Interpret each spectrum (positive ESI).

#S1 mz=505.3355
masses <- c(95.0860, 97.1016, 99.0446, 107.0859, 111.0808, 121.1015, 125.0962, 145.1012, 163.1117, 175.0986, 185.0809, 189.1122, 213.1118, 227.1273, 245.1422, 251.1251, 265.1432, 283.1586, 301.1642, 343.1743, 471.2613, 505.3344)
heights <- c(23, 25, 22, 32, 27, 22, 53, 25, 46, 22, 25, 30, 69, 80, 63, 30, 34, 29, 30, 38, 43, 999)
ann <- c("C7H11+", "C7H13+", "C5H7O2+", "C8H11+", "C7H11O+", "C9H13+", "C8H13O+", "C11H13+", "C11H15O+", NA, "C9H13O4+", "C9H17O4+", "C11H17O4+", "C12H19O4+", NA, NA, "C15H21O4+", NA, NA, NA, NA, "C24H50NaO9+ precursor")
What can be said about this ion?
Tentatively PPG (8), CC(O)COC(C)COC(C)COC(C)COC(C)COC(C)COC(C)COC(C)CO or a related isomer (C24H50O9, [M+Na]+). Class: Organooxygen compounds. This ion alone may not settle the call. Eluted at 3.9 min.

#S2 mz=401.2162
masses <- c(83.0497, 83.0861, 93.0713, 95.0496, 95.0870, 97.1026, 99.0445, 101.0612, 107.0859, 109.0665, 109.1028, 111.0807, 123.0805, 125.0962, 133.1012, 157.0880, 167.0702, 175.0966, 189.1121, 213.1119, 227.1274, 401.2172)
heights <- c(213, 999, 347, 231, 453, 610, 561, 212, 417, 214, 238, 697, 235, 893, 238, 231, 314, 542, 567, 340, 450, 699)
ann <- c("C5H7O+", "C6H11+", NA, "C6H7O+", NA, NA, "C5H7O2+", NA, "C8H11+", NA, NA, "C7H11O+", "C8H11O+", "C8H13O+", "C10H13+", NA, "C9H11O3+", "C8H15O4+", "C9H17O4+", "C11H17O4+", "C12H19O4+", "C20H33O8+ precursor")
Which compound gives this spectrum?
Tentatively (AA-BD)2 cylic, O=C1CCCCC(=O)OCCCCOC(=O)CCCCC(=O)OCCCCO1 or a related isomer (C20H32O8, [M+H]+). This scan alone may not settle the call. Eluted at 3.9 min.
Structure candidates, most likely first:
  (AA-BD)2 cylic, O=C1CCCCC(=O)OCCCCOC(=O)CCCCC(=O)OCCCCO1 as [M+H]+ 40%
  (AA-BD)2 linear, O=C(O)CCCCC(=O)OCCCCOC(=O)CCCCC(=O)OCCCCO as [M+H-H2O]+ 3%
  other 57%

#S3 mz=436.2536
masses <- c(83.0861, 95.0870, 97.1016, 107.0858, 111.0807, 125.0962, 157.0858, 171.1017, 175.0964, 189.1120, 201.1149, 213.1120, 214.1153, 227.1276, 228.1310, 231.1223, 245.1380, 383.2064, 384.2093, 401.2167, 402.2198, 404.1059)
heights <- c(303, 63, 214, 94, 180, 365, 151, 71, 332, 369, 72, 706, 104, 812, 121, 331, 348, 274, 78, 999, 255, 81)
ann <- c("C6H11+", NA, "C7H13+", "C8H11+", "C7H11O+", "C8H13O+", "C8H13O3+", "C9H15O3+", "C8H15O4+", "C9H17O4+", NA, "C11H17O4+", NA, "C12H19O4+", NA, "C11H19O5+", "C12H21O5+", "C20H31O7+", NA, "C20H33O8+", NA, NA)
What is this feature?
Tentative composition C20H38NO9+. Eluted at 3.9 min.

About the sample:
Listed for the study as a whole: Homo sapiens, environmental samples
MS platform: Orbitrap (Q-Exactive)
Study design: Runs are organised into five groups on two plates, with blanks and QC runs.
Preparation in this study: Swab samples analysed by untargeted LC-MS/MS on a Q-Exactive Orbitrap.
Material: swab
MassIVE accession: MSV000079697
